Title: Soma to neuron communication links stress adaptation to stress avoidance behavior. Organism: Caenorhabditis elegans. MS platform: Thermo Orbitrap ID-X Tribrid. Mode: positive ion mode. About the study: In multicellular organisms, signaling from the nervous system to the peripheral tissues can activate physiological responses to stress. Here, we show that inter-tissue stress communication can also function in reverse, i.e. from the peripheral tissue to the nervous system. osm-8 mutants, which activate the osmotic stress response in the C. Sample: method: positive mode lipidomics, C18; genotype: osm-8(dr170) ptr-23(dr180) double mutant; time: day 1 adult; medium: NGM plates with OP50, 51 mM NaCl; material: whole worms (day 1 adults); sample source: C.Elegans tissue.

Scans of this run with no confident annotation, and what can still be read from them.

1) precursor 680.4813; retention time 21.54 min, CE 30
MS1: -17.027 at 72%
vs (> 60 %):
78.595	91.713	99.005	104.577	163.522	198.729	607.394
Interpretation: Ion formula probably C42H67NO4P+. Another ion of the same compound would help confirm this. Much of the strong signal is not assigned to this ion.

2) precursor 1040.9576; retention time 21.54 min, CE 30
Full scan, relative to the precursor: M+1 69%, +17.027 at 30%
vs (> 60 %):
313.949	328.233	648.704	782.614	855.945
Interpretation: Ion formula probably C67H126NO6+. This scan alone may not settle the call. Much of the strong signal is not assigned to this ion.

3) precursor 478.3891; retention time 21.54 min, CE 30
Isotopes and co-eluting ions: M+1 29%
vs (> 60 %):
88.112 [C5H14N+]
Interpretation: Ion formula C29H52NO4+; adduct and structure open. Class: Steroids and steroid derivatives.

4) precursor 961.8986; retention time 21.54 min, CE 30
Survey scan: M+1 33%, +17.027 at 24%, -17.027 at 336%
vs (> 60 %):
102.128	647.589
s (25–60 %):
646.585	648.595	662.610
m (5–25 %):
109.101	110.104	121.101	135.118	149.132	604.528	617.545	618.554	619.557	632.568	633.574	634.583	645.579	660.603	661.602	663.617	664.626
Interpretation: Ion formula C61H118NO6+; adduct and structure open. What was isolated is the M+1 isotope of that ion.

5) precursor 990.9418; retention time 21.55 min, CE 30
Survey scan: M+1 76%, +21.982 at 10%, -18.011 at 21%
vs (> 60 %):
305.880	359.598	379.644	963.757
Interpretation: Ion formula probably C63H124NO6+. This scan alone may not settle the call. Much of the strong signal is not assigned to this ion.

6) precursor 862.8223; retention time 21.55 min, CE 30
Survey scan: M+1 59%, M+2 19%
vs (> 60 %):
577.542
s (25–60 %):
575.504
m (5–25 %):
95.085 [C7H11+]	97.101 [C7H13+]	109.101 [C8H13+]	121.102 [C9H13+]	135.117 [C10H15+]	268.301	563.507	578.543
w (≤ 5 %):
111.117	113.133	123.117	127.148	137.133	149.132	151.147	233.228	251.237	549.492	576.509	589.528
Interpretation: Ion formula probably C55H108NO5+.

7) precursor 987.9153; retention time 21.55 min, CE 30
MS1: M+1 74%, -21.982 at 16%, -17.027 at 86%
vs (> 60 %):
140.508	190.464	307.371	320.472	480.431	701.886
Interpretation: Ion formula probably C63H120NO6+. What was isolated is the M+1 isotope of that ion.

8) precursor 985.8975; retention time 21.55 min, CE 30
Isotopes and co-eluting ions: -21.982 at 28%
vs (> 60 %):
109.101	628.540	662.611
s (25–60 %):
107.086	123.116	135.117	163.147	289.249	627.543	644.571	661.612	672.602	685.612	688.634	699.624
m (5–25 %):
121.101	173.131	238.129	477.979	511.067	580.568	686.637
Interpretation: Ion formula C63H118NO6+; adduct and structure open. Class: Glycerolipids. What was isolated is the M+1 isotope of that ion.

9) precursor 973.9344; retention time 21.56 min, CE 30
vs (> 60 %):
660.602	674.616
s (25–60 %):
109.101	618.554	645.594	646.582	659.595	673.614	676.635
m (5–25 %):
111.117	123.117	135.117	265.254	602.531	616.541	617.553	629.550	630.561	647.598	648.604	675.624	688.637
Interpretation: Low-mass fragments fit 135.117 C10H15+, 123.117 C9H15+, 109.101 C8H13+. The spectrum may be mixed.

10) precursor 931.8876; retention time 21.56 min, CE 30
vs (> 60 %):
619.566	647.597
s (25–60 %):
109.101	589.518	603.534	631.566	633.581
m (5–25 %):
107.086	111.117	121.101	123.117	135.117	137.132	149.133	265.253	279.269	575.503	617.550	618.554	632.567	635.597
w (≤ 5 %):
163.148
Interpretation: Low-mass fragments fit 149.133 C11H17+, 137.132 C10H17+, 135.117 C10H15+, 123.117 C9H15+, 121.101 C9H13+, 111.117 C8H15+, 109.101 C8H13+, 107.086 C8H11+. The spectrum may be mixed.

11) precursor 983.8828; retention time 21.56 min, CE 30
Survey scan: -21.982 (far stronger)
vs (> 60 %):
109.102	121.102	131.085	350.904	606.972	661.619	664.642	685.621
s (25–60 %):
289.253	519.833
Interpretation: Ion formula probably C63H116NO6+. What was isolated is the M+1 isotope of that ion.

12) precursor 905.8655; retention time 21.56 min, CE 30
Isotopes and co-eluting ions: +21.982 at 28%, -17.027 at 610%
vs (> 60 %):
605.550 [C39H73O4+]
s (25–60 %):
95.085 [C7H11+]	109.101 [C8H13+]	577.518 [C37H69O4+]	593.548 [C38H73O4+]	607.565 [C39H75O4+]	619.565 [C40H75O4+]	621.582 [C40H77O4+]	633.581 [C41H77O4+]
m (5–25 %):
97.101 [C7H13+]	111.116 [C8H15+]	121.101 [C9H13+]	123.117 [C9H15+]	135.117 [C10H15+]	137.132 [C10H17+]	549.485	563.501	591.534 [C38H71O4+]	592.541	606.557	620.574	647.595 [C42H79O4+]
Interpretation: Ion formula probably C57H113N2O5+. Another ion of the same compound would help confirm this.

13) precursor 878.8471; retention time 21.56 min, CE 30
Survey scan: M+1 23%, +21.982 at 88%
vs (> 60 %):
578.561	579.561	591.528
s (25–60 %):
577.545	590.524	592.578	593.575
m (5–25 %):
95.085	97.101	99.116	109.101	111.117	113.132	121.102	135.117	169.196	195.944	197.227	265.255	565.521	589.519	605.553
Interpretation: Low-mass fragments fit 113.132 C8H17+, 111.117 C8H15+, 109.101 C8H13+, 99.116 C7H15+, 97.101 C7H13+, 95.085 C7H11+.

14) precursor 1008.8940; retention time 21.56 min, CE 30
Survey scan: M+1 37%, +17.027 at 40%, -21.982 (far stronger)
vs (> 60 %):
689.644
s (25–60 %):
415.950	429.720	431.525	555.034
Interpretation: Ion formula probably C65H118NO6+. This scan alone may not settle the call. Much of the strong signal is not assigned to this ion.

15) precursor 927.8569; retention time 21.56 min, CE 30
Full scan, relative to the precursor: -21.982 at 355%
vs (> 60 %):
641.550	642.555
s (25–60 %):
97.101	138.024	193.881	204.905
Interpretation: Ion formula probably C60H112NO5+.
